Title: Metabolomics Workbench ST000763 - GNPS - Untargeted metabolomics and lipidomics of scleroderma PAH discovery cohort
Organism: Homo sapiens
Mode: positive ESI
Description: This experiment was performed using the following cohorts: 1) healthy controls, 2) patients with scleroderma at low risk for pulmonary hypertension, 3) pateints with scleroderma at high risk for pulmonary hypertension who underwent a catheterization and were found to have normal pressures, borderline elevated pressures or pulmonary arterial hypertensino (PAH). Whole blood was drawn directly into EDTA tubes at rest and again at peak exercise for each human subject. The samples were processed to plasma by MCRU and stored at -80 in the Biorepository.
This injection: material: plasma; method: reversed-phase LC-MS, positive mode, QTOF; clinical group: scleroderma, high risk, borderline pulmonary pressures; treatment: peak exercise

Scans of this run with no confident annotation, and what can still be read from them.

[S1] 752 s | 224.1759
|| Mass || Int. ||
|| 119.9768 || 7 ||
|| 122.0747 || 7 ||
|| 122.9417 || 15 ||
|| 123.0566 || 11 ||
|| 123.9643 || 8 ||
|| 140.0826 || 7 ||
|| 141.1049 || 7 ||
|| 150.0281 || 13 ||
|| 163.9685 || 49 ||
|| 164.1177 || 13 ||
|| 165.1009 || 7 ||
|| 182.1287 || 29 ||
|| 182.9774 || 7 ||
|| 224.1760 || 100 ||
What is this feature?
Precursor loses C3H6 to 182.1287. By mass alone: 164.1177 C9H14N3+. Formula: undetermined. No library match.

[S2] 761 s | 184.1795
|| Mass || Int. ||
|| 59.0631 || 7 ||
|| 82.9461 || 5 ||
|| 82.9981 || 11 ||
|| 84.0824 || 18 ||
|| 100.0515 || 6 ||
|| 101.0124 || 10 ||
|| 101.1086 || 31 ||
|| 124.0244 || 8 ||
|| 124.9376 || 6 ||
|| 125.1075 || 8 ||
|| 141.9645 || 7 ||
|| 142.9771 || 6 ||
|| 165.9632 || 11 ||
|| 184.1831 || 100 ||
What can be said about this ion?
Precursor loses C3H9N to 125.1075. By mass alone: 125.1075 C7H13N2+. Formula: undetermined. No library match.

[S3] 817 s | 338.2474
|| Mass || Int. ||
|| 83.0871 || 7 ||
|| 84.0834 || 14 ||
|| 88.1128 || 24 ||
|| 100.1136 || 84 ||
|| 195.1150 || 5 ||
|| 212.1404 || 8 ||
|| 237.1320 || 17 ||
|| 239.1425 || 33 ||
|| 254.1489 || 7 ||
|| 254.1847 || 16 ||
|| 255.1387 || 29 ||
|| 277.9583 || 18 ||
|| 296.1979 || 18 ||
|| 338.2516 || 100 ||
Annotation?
By mass alone: 88.1128 C5H14N+. Formula: undetermined. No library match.

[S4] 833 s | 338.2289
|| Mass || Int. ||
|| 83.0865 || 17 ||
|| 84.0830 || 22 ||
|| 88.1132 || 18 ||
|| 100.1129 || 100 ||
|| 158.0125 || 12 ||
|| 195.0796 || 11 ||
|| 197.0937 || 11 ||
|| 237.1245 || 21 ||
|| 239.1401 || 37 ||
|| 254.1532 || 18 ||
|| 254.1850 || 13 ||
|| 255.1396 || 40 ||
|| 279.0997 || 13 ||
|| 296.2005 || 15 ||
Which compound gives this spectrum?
By mass alone: 100.1129 C6H14N+, 83.0865 C6H11+. Formula: undetermined. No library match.

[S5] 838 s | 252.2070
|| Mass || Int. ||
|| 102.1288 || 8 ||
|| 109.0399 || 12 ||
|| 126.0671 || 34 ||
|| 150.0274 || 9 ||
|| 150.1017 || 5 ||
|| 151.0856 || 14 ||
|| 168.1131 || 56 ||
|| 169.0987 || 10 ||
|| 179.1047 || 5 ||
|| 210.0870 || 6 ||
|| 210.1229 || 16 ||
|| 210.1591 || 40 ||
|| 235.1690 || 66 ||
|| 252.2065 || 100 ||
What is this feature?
By mass alone: 168.1131 C8H14N3O+, 109.0399 C5H5N2O+. Formula candidates: C14H26N3O+ (score 0.23, explains 49%). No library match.

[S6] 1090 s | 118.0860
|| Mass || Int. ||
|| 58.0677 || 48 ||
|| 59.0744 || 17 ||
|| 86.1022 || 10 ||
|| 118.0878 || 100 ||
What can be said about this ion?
Composition C5H12NO2+; not identified further.

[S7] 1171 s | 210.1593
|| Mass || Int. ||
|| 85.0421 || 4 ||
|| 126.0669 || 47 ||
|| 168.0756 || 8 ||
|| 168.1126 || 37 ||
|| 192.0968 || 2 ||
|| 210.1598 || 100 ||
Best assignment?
Ion formula probably C11H20N3O+. (p = 0.62).
Peak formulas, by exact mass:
126.0669 C5H8N3O+ loss of C6H12
168.1126 C8H14N3O+ loss of C3H6
210.1598 C11H20N3O+ (precursor)

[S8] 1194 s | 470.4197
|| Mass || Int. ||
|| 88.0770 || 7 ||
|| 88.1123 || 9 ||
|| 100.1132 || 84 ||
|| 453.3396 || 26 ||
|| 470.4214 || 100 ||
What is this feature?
Ion formula probably C28H56NO4+.
